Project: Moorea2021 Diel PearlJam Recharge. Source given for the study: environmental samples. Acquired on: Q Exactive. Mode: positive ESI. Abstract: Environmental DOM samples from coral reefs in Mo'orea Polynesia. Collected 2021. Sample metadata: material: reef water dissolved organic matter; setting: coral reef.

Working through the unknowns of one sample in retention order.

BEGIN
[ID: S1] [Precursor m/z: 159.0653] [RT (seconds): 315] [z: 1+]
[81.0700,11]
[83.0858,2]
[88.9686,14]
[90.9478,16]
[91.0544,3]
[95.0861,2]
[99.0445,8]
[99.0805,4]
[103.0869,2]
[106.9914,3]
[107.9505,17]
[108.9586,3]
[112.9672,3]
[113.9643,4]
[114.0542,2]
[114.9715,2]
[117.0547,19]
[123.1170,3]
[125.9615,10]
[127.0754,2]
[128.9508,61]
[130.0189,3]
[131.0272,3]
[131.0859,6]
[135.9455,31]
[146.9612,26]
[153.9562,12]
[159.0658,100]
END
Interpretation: C7H11O4+; most likely C7H10O4 as [M+H]+. No structure assigned. Much of the strong signal is not assigned to this ion.

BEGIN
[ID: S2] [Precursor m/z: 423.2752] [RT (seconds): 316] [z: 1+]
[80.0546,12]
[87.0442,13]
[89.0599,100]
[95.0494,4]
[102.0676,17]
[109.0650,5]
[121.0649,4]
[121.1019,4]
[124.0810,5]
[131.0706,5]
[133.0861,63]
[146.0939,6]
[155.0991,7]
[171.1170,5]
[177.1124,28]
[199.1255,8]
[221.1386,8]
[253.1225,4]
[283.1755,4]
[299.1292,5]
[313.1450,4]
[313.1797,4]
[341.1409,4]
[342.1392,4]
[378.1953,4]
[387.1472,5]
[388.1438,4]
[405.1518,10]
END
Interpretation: Fragments with one fitting formula: 133.0861 C6H13O3+, 89.0599 C4H9O2+, 87.0442 C4H7O2+. Commonly read as 133.0861 (polyethylene glycol unit), 89.0599 (polyethylene glycol unit), though other structures fit. Candidate ion formulas, none certain: C24H39O6+, score 0.09. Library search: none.

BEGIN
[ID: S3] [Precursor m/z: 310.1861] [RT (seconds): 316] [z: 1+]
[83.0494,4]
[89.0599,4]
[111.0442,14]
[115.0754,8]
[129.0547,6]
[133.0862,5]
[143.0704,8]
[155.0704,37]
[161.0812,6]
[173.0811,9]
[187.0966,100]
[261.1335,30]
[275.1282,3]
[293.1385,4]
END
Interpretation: C13H28NO7+; most likely C13H24O7 as [M+NH4]+. No structure assigned. Much of the strong signal is not assigned to this ion.

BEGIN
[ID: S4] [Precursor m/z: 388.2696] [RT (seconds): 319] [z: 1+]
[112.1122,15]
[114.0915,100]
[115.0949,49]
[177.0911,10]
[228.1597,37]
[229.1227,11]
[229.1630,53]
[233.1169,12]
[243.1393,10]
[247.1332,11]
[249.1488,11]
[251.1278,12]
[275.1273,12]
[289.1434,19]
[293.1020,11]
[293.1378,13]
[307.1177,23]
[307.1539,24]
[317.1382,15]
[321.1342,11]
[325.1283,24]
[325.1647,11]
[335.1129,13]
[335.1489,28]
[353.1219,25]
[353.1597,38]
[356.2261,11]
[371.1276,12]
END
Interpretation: Tentative composition C20H38NO6+. A better scan would help confirm this.

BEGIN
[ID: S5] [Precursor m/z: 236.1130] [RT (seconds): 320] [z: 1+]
[101.0599,8] (C5H9O2+)
[102.0631,6]
[159.0654,100] (C7H11O4+ loss of C2H7NO2)
[190.0995,10]
[218.0952,11]
END
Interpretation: [M+NH4]+ of C9H14O6, probably triacetin, CC(=O)OCC(COC(C)=O)OC(C)=O.
Chance of each structure for C9H14O6 [M+NH4]+: 71% triacetin, CC(=O)OCC(COC(C)=O)OC(C)=O | 10% 1,1-diacetyloxypropan-2-yl acetate, CC(=O)OC(C)C(OC(C)=O)OC(C)=O | 19% not listed

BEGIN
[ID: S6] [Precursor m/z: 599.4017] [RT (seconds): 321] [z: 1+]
[100.0758,4]
[100.1122,16] (C6H14N+)
[111.0442,6] (C6H7O2+)
[114.0914,22] (C6H12NO+)
[126.0913,4]
[128.0709,12] (C6H10NO2+)
[140.0708,6] (C7H10NO2+)
[182.1541,22] (C11H20NO+)
[209.1655,16] (C12H21N2O+)
[210.1491,100] (C12H20NO2+)
[227.1755,6] (C12H23N2O2+)
[228.1599,21] (C12H22NO3+)
[245.1854,7] (C12H25N2O3+)
[336.2286,10] (C18H30N3O3+)
[337.2120,26] (C18H29N2O4+)
[355.2232,12] (C18H31N2O5+)
[358.2715,7]
[436.3195,4]
[453.3434,4]
[454.3272,6] (C24H44N3O5+)
[468.3055,5]
[563.3769,7]
[581.3922,26] (C30H53N4O7+ loss of H2O)
[599.4022,58] (precursor)
END
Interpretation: [M+H]+ of C30H54N4O8; a weak lead is O=C(O)CCCCCNC(=O)CCCCCNC(=O)CCCCCNC(=O)CCCCCNC(=O)CCCCC(=O)O or something close to it. Class: Fatty Acyls.
Chance of each structure for C30H54N4O8 [M+H]+: 13% O=C(O)CCCCCNC(=O)CCCCCNC(=O)CCCCCNC(=O)CCCCCNC(=O)CCCCC(=O)O | 87% not listed

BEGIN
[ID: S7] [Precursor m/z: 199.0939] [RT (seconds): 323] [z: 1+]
[79.0546,6] (C6H7+)
[93.0700,26] (C7H9+)
[95.0492,8] (C6H7O+)
[95.0856,11] (C7H11+)
[97.0648,9] (C6H9O+)
[99.0442,18] (C5H7O2+)
[100.0475,11]
[100.1122,10]
[101.1153,10]
[107.0856,16] (C8H11+ loss of H5NaO4)
[111.0805,13] (C7H11O+ loss of CH5NaO3)
[121.0649,21] (C8H9O+ loss of H7NaO3)
[121.1013,21]
[123.0805,18] (C8H11O+ loss of H5NaO3)
[125.0029,6]
[125.0961,8] (C8H13O+ loss of H3NaO3)
[135.1169,7]
[139.0755,49] (C8H11O2+ loss of H5NaO2)
[139.1117,9]
[149.0597,8]
[153.0908,5]
[163.1116,8]
[167.0705,21]
[167.1069,7]
[181.1224,11]
[182.1257,6]
[185.0810,13]
[199.0943,100] (precursor)
END
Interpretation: Tentative composition C8H16NaO4+.

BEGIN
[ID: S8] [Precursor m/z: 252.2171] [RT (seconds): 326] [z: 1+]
[83.0493,7] (C5H7O+)
[88.0760,5]
[89.0600,13] (C4H9O2+)
[101.0598,100] (C5H9O2+)
[106.0859,5]
[107.0858,6] (C8H11+)
[109.0651,6] (C7H9O+)
[111.0443,6]
[115.0754,7] (C6H11O2+)
[119.0856,5] (C9H11+)
[121.0656,5]
[133.1013,6] (C10H13+)
[151.0967,9] (C6H15O4+)
[155.0702,7]
[173.0811,12]
[188.1160,5]
[192.1019,9]
[206.1186,8]
[207.1023,5]
[207.1596,18] (C10H23O4+ loss of C2H7N)
[217.1075,13]
[220.0984,8]
[229.0929,35]
[234.1177,8]
[234.1505,19]
[235.0405,9]
[235.1347,5]
[247.1037,18]
END
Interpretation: C12H30NO4+; most likely C12H26O4 as [M+NH4]+. No structure assigned.

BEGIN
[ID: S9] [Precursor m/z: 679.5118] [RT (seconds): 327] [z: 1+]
[83.0857,2] (C6H11+)
[100.0758,1]
[100.1122,30] (C6H14N+)
[111.0442,3] (C6H7O2+)
[127.0867,2] (C6H11N2O+)
[128.0707,4] (C6H10NO2+)
[139.0867,4] (C7H11N2O+)
[140.0708,2] (C7H10NO2+)
[182.1541,12] (C11H20NO+)
[192.1384,1]
[209.1650,32] (C12H21N2O+)
[210.1490,35] (C12H20NO2+)
[226.1916,7] (C12H24N3O+)
[227.1756,3] (C12H23N2O2+)
[228.1597,4] (C12H22NO3+)
[309.2539,2] (C18H33N2O2+)
[326.2803,7] (C18H36N3O2+)
[336.2283,7] (C18H30N3O3+)
[337.2126,2] (C18H29N2O4+)
[343.3071,2] (C18H39N4O2+)
[435.3330,5] (C24H43N4O3+)
[436.3170,2] (C24H42N3O4+)
[452.3603,5] (C24H46N5O3+)
[453.3441,2] (C24H45N4O4+)
[552.4484,2] (C30H58N5O4+)
[562.3956,1]
[661.5017,15] (C36H65N6O5+ loss of H2O)
[679.5124,100] (precursor)
END
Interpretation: [M+H]+ of C36H66N6O6; a weak lead is O=C1CCCCC(=O)NCCCCCCNC(=O)CCCCC(=O)NCCCCCCNC(=O)CCCCC(=O)NCCCCCCN1 or something close to it. Class: Lactams.
Chance of each structure for C36H66N6O6 [M+H]+: 35% O=C1CCCCC(=O)NCCCCCCNC(=O)CCCCC(=O)NCCCCCCNC(=O)CCCCC(=O)NCCCCCCN1 | 65% not listed

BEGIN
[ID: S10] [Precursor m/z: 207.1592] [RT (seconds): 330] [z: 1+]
[83.0859,6] (C6H11+)
[89.0599,100] (C4H9O2+)
[91.0545,3]
[93.0699,3]
[101.0962,10] (C6H13O+)
[103.0754,5] (C5H11O2+)
[105.0700,5] (C8H9+)
[107.0703,4]
[107.0858,6] (C8H11+)
[109.0648,3]
[119.0857,7] (C9H11+ loss of CH12O4)
[123.0806,4]
[133.0862,16] (C6H13O3+ loss of C4H10O)
[133.1015,5]
[145.1224,4]
[147.0634,4]
[147.0808,5]
[147.1168,9]
[149.0963,13]
[151.0963,8] (C6H15O4+ loss of C4H8)
[161.0966,8]
[161.1327,4]
[165.0912,4]
[165.1279,5]
[171.1167,3]
[189.0548,8]
[189.0910,4]
[189.1275,9]
END
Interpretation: [M+H]+ of C10H22O4; a weak lead is Triethylene glycol monobutyl ether, CCCCOCCOCCOCCO or something close to it.

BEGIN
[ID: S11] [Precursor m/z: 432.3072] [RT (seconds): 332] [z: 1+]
[96.0808,12] (C6H10N+)
[114.0915,100] (C6H12NO+)
[129.0911,12] (C7H13O2+)
[206.1173,13] (C12H16NO2+)
[210.1495,11] (C12H20NO2+)
[217.1234,3]
[224.1283,22] (C12H18NO3+)
[228.1595,5] (C12H22NO3+)
[231.1010,4]
[242.1392,14] (C12H20NO4+)
[256.1546,33] (C13H22NO4+)
[259.0974,4]
[273.1128,4]
[287.1281,4]
[291.1237,5]
[319.1183,5]
[333.1340,6]
[333.1689,3]
[337.1285,4]
[337.2130,3]
[351.1445,8]
[365.1227,5]
[369.1555,5]
[369.2395,5] (C19H33N2O5+ loss of C2H9NO)
[379.1343,8]
[379.1771,4]
[387.2492,74] (C19H35N2O6+ loss of C2H7N)
[397.1473,10]
END
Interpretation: C21H42N3O6+; most likely C21H38N2O6 as [M+NH4]+. No structure assigned.

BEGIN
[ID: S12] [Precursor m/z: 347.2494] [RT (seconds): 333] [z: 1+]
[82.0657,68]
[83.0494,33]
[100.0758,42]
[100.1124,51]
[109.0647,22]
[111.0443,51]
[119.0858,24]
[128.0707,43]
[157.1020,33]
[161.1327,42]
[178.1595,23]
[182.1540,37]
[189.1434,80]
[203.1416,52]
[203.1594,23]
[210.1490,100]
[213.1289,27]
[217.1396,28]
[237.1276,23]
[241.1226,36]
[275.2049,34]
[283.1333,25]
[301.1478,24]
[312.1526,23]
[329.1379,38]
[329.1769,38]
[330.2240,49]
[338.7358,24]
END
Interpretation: Mass differences fit NH3 to 330.2240. Fragments with one fitting formula: 161.1327 C12H17+, 128.0707 C6H10NO2+, 119.0858 C9H11+, 111.0443 C6H7O2+, 109.0647 C7H9O+, 100.1124 C6H14N+, 100.0758 C5H10NO+, 83.0494 C5H7O+, 82.0657 C5H8N+. No confident formula. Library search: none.

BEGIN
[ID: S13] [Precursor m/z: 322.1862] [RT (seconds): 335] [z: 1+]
[83.0493,4] (C5H7O+)
[89.0598,4] (C4H9O2+)
[111.0441,12] (C6H7O2+)
[129.0546,4] (C6H9O3+)
[155.0703,85] (C8H11O3+)
[173.0809,58] (C8H13O4+)
[217.1072,33] (C10H17O5+)
[261.1334,11] (C12H21O6+ loss of C2H7NO)
[305.1597,100] (C14H25O7+ loss of NH3)
END
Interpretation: [M+NH4]+ of C14H24O7; best candidate, uncertain: 1,4,7,10,13-pentaoxacyclononadecane-14,19-dione, O=C1CCCCC(=O)OCCOCCOCCOCCO1.
Chance of each structure for C14H24O7 [M+NH4]+: 53% 1,4,7,10,13-pentaoxacyclononadecane-14,19-dione, O=C1CCCCC(=O)OCCOCCOCCOCCO1 | 47% not listed

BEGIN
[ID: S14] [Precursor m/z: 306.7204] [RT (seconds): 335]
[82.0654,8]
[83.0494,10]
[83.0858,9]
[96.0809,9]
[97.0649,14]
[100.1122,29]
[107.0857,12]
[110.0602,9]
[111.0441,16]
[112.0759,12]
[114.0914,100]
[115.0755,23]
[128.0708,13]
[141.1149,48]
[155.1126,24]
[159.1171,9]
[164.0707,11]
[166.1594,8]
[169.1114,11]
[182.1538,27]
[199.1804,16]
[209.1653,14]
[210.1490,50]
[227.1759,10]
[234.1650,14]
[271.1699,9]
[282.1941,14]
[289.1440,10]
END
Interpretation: Fragments with one fitting formula: 100.1122 C6H14N+, 97.0649 C6H9O+, 96.0809 C6H10N+, 83.0858 C6H11+, 83.0494 C5H7O+, 82.0654 C5H8N+. No confident formula. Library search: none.

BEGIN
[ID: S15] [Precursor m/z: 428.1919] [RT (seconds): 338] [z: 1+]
[114.0915,18]
[215.1070,18] (C14H15O2+)
[241.1226,21]
[255.1018,18]
[283.1334,20] (C18H19O3+)
[287.1284,32] (C17H19O4+)
[301.1439,32] (C18H21O4+)
[305.1392,19] (C17H21O5+)
[311.1268,19]
[311.1646,18]
[315.1228,30] (C18H19O5+)
[319.1547,24] (C18H23O5+)
[329.1379,48] (C19H21O5+ loss of CH9NO4)
[329.1751,29]
[333.1336,32] (C18H21O6+ loss of C2H9NO3)
[347.1487,73] (C19H23O6+ loss of CH7NO3)
[347.1864,29]
[351.1443,31] (C18H23O7+ loss of C2H7NO2)
[357.1317,24]
[357.1700,18]
[361.1282,19] (C19H21O7+ loss of CH9NO2)
[365.1599,50] (C19H25O7+ loss of CH5NO2)
[375.1407,69]
[375.1860,42]
[379.1409,26]
[393.1530,100]
[393.1929,25]
[411.1646,58] (C20H27O9+ loss of NH3)
END
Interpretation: C20H30NO9+; most likely C20H26O9 as [M+NH4]+. No structure assigned.

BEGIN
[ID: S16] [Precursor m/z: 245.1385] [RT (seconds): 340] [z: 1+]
[79.0546,5] (C6H7+)
[83.0858,100] (C6H11+)
[93.0700,9] (C7H9+)
[95.0857,7] (C7H11+)
[97.0650,4] (C6H9O+)
[111.0805,82] (C7H11O+)
[121.0649,8] (C8H9O+)
[125.0962,6] (C8H13O+)
[129.0911,11] (C7H13O2+)
[139.0755,38] (C8H11O2+)
[143.1068,11] (C8H15O2+)
[157.0862,62] (C8H13O3+ loss of C4H8O2)
[170.1176,9]
[171.1017,7] (C9H15O3+ loss of C3H6O2)
[175.0967,50] (C8H15O4+ loss of C4H6O)
[189.1123,51] (C9H17O4+ loss of C3H4O)
[200.1069,4]
[228.1019,17]
[245.1393,67] (precursor)
END
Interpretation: C12H21O5+; most likely C12H20O5 as [M+H]+. No structure assigned.

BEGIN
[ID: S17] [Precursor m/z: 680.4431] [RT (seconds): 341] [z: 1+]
[81.0701,6] (C6H9+)
[87.0442,19] (C4H7O2+)
[89.0599,100] (C4H9O2+)
[99.0805,21] (C6H11O+)
[113.0966,3]
[131.0704,5] (C6H11O3+)
[133.0861,69] (C6H13O3+)
[143.1069,12] (C8H15O2+)
[175.0975,3]
[177.1124,17] (C8H17O4+)
[187.1330,5] (C10H19O3+)
[221.1375,3]
[283.1743,4]
[663.4196,7]
END
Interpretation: [M+NH4]+ of C30H62O15; a weak lead is OCCOCCOCCOCCOCCOCCOCCCCOCCOCCOCCOCCOCCOCCOCCO or something close to it. Class: Organooxygen compounds.
Chance of each structure for C30H62O15 [M+NH4]+: 30% CCOCCOCCOCCOCCOCCOCCOCCOCCOCCOCCOCCOCCOCCOCCO | 17% OCCOCCOCCOCCOCCOCCOCCCCOCCOCCOCCOCCOCCOCCOCCO | 53% not listed

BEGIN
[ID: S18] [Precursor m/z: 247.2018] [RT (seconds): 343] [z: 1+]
[85.0286,7] (C4H5O2+)
[97.1013,6] (C7H13+)
[107.0855,7] (C8H11+)
[113.0598,58] (C6H9O2+)
[125.0962,10] (C8H13O+)
[131.0704,46] (C6H11O3+)
[135.0806,7] (C9H11O+)
[142.1228,3]
[152.1064,5] (C9H14NO+ loss of C3H13NO2)
[153.0913,9]
[170.1177,100] (C9H16NO2+ loss of C3H11NO)
[171.1020,4]
[189.1131,7]
[202.1438,29] (C10H20NO3+ loss of C2H7N)
[203.1279,10]
END
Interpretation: Tentative composition C12H27N2O3+. This ion alone may not settle the call.

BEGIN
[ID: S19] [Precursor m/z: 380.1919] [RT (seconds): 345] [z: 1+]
[111.0442,8] (C6H7O2+)
[155.0704,24] (C8H11O3+)
[173.0810,100] (C8H13O4+ (*CCOC(=O)CCCCC(=O)O))
[217.1073,35] (C10H17O5+ (*CCOCCOC(=O)CCCCC(=O)O))
[345.1548,26] (C16H25O8+ loss of H2O + NH3)
END
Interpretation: [M+NH4]+ of C16H26O9, probably O=C(O)CCCCC(=O)OCCOCCOC(=O)CCCCC(=O)O.
Chance of each structure for C16H26O9 [M+NH4]+: 79% O=C(O)CCCCC(=O)OCCOCCOC(=O)CCCCC(=O)O | 21% not listed
